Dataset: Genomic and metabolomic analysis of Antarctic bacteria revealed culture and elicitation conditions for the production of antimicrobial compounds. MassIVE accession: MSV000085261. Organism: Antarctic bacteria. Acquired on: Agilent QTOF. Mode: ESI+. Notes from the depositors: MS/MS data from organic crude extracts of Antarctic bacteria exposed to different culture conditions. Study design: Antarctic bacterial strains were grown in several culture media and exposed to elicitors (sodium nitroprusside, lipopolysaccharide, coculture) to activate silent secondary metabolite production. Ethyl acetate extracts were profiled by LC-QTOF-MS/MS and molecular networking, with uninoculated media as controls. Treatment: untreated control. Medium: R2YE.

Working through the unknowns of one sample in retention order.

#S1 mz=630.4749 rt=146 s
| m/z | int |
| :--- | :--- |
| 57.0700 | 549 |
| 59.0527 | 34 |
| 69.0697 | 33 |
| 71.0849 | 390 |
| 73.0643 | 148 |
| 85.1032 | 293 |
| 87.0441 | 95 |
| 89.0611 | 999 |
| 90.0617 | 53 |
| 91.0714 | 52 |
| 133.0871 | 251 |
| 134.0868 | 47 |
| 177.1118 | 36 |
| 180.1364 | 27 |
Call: Ion formula C31H68NO11+; adduct and structure open. Class: Organooxygen compounds.
Peaks:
  57.0700: C4H9+
  71.0849: C5H11+
  73.0643: C4H9O+
  87.0441: C4H7O2+
  133.0871: C6H13O3+

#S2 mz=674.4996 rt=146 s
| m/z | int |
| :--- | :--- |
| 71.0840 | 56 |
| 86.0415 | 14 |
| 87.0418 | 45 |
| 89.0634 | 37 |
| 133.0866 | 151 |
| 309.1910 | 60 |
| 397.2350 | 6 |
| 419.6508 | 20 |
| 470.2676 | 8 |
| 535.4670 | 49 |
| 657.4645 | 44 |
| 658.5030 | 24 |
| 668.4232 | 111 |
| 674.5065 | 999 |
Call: Ion formula C33H72NO12+; adduct and structure open. This scan alone may not settle the call.

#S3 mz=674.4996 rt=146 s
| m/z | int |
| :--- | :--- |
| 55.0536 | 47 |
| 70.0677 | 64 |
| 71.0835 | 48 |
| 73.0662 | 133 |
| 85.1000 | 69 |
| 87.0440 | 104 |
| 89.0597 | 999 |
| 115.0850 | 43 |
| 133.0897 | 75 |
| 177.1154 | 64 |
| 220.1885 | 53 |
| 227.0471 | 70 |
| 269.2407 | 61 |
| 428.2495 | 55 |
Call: [M+NH4]+ of C33H68O12; a weak lead is CCCCCCCCCCCOCCOCCOCCOCCOCCOCCOCCOCCOCCOCCOCCO or something close to it. Class: Organooxygen compounds.
Peaks:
  55.0536: C4H7+
  73.0662: C4H9O+
  85.1000: C6H13+
  87.0440: C4H7O2+
  89.0597: C4H9O2+
  220.1885: C11H26NO3+
Possible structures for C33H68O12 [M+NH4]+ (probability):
  CCCCCCCCCCCOCCOCCOCCOCCOCCOCCOCCOCCOCCOCCOCCO: 0.61
  none of these: 0.39

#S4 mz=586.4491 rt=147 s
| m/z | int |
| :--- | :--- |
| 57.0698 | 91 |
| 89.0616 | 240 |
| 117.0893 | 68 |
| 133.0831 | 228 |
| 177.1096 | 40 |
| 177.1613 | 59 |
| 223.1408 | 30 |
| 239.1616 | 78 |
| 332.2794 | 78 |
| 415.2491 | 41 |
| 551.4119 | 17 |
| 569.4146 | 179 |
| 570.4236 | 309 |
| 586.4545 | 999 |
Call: Ion formula C29H64NO10+; adduct and structure open. This scan alone may not settle the call.

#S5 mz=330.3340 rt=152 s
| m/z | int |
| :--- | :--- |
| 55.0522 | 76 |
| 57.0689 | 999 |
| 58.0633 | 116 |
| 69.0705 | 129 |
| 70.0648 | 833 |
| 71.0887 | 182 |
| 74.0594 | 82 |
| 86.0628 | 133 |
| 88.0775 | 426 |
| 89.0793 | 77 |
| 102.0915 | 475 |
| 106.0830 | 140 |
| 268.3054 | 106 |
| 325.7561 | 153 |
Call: [M+H]+ of C20H43NO2; a weak lead is 2-[hexadecyl(2-hydroxyethyl)amino]ethanol, CCCCCCCCCCCCCCCCN(CCO)CCO or something close to it.
Peaks:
  57.0689: C4H9+
  58.0633: C3H8N+
  69.0705: C5H9+
  70.0648: C4H8N+
  74.0594: C3H8NO+
  102.0915: C5H12NO+
Possible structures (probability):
  2-[hexadecyl(2-hydroxyethyl)amino]ethanol, CCCCCCCCCCCCCCCCN(CCO)CCO as [M+H]+: 0.52
  eicosanoate, CCCCCCCCCCCCCCCCCCCC(=O)O as [M+NH4]+: 0.04
  none of these: 0.44

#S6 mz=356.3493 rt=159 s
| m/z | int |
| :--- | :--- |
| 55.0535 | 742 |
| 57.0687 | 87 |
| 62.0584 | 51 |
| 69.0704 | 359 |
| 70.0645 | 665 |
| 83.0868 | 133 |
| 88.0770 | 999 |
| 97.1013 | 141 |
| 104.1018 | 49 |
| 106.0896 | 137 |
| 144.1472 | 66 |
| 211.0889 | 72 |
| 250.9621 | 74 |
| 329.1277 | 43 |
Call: [M+H]+ of C22H45NO2; a weak lead is n-oleyldiethanolamine, CCCCCCCCC=CCCCCCCCCN(CCO)CCO or something close to it.
Peaks:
  55.0535: C4H7+
  57.0687: C4H9+
  62.0584: C2H8NO+
  69.0704: C5H9+
  70.0645: C4H8N+
  83.0868: C6H11+
  88.0770: C4H10NO+
  97.1013: C7H13+
Possible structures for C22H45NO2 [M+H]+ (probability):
  n-oleyldiethanolamine, CCCCCCCCC=CCCCCCCCCN(CCO)CCO: 0.70
  none of these: 0.30

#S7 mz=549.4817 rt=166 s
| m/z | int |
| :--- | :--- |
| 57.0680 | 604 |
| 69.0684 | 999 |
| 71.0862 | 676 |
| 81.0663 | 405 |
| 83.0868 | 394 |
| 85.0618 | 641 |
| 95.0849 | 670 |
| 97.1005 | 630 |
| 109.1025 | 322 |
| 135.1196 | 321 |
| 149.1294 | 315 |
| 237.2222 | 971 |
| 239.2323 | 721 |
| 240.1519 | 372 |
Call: Low-mass fragments fit 109.1025 C8H13+, 97.1005 C7H13+, 83.0868 C6H11+, 71.0862 C5H11+, 69.0684 C5H9+.

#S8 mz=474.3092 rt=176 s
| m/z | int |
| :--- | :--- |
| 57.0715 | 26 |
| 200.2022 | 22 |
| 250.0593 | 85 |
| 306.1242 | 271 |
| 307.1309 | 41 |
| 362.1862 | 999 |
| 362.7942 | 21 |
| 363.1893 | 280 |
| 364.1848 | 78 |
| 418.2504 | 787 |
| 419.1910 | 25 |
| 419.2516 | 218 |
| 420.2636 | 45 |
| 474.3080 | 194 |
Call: Ion formula probably C28H45NO3P+.
Peaks:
  306.1242: C16H21NO3P+
  362.1862: C20H29NO3P+
  418.2504: C24H37NO3P+ (C4H8 lost)
  420.2636: C24H39NO3P+ (C4H6 lost)
  474.3080: C28H45NO3P+ precursor
Possible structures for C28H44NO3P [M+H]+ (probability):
  CC(C)(C)c1ccc(OP(N)(=O)Oc2ccc(C(C)(C)C)cc2C(C)(C)C)c(C(C)(C)C)c1 (in silico): 0.13
  none of these: 0.87
